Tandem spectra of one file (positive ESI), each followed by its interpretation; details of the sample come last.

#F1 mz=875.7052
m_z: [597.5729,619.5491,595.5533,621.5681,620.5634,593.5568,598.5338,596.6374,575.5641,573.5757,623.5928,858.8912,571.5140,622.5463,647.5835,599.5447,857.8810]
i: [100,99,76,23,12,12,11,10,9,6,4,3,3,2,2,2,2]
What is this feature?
The ion is C55H96NaO6+. This scan alone may not settle the call. Elutes at 1611 s.

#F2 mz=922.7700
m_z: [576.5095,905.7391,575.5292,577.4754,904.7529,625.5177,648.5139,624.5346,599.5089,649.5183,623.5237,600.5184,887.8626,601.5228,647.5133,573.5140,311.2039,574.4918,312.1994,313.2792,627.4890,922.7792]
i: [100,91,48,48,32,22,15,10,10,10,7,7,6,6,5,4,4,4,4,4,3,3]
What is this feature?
Best ion formula, uncertain: C59H102NO6+. What was isolated is the M+2 isotope of that ion. Elutes at 1612 s.

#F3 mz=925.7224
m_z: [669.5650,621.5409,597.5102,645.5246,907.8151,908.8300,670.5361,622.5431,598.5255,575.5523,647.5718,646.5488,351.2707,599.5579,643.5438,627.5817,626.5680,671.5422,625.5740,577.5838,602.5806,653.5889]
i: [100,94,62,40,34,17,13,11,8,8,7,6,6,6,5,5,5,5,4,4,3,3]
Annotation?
The ion is C59H98NaO6+. This scan alone may not settle the call. Elutes at 1616 s.

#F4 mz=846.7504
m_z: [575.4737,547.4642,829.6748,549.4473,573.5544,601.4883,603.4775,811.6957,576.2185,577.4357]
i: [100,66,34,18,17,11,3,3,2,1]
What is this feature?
The ion is C53H100NO6+. This scan alone may not settle the call. Some main peaks are unassigned, so the spectrum may be mixed. Elutes at 1624 s.

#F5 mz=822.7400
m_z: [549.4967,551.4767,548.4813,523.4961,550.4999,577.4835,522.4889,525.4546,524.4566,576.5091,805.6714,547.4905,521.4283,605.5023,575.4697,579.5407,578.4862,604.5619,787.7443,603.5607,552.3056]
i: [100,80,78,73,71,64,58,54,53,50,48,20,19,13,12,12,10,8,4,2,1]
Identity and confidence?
Best ion formula, uncertain: C51H98NO6+. What was isolated is the M+2 isotope of that ion. Elutes at 1627 s.

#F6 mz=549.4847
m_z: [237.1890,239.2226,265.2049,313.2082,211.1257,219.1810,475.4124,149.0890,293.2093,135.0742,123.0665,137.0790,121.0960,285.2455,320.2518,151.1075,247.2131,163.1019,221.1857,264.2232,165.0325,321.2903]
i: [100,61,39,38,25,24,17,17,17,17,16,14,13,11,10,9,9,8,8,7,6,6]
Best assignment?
The ion is C35H65O4+. This scan alone may not settle the call. Elutes at 1630 s.

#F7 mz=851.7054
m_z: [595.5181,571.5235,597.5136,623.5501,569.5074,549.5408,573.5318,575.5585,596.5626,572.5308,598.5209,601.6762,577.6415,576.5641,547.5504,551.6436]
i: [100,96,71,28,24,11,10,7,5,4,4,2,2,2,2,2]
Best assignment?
The ion is C53H96NaO6+. This scan alone may not settle the call. Elutes at 1630 s.

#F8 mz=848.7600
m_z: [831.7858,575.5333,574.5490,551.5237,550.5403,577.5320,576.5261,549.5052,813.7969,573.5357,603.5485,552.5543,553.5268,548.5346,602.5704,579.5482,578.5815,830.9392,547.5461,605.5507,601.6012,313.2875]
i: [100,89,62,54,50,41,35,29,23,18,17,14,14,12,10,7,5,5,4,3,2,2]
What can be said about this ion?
Best ion formula, uncertain: C53H100NO6+. What was isolated is the M+2 isotope of that ion. Elutes at 1636 s.

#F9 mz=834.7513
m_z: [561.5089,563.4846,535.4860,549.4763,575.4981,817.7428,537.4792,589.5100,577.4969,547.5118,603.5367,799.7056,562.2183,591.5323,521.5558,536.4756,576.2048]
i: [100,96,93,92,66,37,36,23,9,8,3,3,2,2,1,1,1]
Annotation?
Best ion formula, uncertain: C52H100NO6+. Elutes at 1640 s.

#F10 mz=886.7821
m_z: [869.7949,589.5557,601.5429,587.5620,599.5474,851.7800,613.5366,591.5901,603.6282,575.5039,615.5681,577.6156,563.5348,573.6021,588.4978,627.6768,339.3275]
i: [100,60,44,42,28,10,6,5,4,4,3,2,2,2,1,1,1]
ann: [null,"C39H73O3+","C39H71NO3+•","C39H73NO2+•",null,null,"C37H73O6+",null,null,null,null,null,null,null,null,null,null]
Which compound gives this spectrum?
Best ion formula, uncertain: C56H104NO6+. This scan alone may not settle the call. Elutes at 1647 s.

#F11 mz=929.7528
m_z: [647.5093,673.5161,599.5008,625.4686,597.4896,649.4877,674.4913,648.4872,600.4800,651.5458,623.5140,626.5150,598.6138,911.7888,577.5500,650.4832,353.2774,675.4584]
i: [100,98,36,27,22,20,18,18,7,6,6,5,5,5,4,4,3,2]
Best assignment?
The ion is C59H102NaO6+. This scan alone may not settle the call. Elutes at 1647 s.

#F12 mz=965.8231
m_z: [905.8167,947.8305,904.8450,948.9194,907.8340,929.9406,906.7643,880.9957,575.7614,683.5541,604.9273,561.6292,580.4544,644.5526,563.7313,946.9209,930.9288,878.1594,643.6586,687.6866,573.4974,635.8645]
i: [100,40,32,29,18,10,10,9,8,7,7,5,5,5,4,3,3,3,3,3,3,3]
ann: ["C60H107NO4+•",null,null,null,"C60H109NO4+•",null,"C59H102O6+•",null,null,null,null,null,"C34H62NO6+",null,null,null,null,null,null,null,null,null]
What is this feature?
Best ion formula, uncertain: C61H109N2O6+. This ion alone may not settle the call. Elutes at 1649 s.

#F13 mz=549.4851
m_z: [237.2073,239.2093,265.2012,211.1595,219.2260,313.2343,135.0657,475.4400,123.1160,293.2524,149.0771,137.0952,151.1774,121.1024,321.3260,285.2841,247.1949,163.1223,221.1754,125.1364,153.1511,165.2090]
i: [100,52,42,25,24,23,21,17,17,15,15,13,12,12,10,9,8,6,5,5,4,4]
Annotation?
The ion is C35H65O4+. This scan alone may not settle the call. Elutes at 1654 s.

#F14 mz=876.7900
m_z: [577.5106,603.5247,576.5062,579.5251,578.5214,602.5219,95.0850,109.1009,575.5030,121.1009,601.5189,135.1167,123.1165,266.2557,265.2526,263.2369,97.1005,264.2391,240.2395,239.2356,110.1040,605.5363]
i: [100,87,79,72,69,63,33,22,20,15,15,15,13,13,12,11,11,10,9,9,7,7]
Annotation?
Best ion formula, uncertain: C55H104NO6+. What was isolated is the M+2 isotope of that ion. Elutes at 1656 s.

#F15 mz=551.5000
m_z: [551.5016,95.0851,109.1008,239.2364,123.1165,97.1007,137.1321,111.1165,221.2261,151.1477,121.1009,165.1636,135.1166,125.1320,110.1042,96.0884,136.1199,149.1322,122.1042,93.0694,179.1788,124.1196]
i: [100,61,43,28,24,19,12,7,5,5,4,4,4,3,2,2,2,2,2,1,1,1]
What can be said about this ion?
Formula candidates: C35H67O4+, score 0.80. Assuming C35H67O4+: assigned ions: 239.2364 C16H31O+, 221.2261 C16H29+, 165.1636 C12H21+, 151.1477 C11H19+, 137.1321 C10H17+, 135.1166 C10H15+, 125.1320 C9H17+, 123.1165 C9H15+, 121.1009 C9H13+, 111.1165 C8H15+, 109.1008 C8H13+, 97.1007 C7H13+, 95.0851 C7H11+. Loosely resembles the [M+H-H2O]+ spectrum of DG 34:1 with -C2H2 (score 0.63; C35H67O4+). Elutes at 1659 s.

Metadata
Source: Homo sapiens
Acquired on: LTQ Velos ETD
Study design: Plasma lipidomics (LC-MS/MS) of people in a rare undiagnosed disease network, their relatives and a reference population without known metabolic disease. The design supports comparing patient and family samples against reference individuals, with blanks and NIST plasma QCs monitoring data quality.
Sample metadata: method: LC-MS/MS lipidomics positive mode; clinical group: undiagnosed disease network participant (proband or relative); material: blood plasma
Dataset: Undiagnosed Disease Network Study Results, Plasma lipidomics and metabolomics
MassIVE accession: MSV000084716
